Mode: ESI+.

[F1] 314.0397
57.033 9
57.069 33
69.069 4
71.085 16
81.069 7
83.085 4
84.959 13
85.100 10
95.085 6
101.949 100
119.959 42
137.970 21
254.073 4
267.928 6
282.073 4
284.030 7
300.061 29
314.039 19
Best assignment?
Low-mass fragments fit 95.085 C7H11+, 85.100 C6H13+, 81.069 C6H9+, 71.085 C5H11+, 57.069 C4H9+, 57.033 C3H5O+. Elutes at 505 s.

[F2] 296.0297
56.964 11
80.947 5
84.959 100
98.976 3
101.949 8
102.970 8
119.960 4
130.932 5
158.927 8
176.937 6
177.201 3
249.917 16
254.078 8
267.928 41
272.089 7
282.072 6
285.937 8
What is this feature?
Likely inorganic or metal-containing ion. Elutes at 507 s.

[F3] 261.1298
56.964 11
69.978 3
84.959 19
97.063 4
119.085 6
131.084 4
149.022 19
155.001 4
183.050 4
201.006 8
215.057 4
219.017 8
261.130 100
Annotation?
Low-mass fragments fit 131.084 C10H11+, 119.085 C9H11+. Elutes at 508 s.

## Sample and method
Organism or sample type: Homo sapiens
Acquired on: Orbitrap Fusion Lumos
This injection: extract: cold ethanol protein precipitation; material: plasma (NIST SRM 1950); method: C18 HSS T3, positive mode
Title: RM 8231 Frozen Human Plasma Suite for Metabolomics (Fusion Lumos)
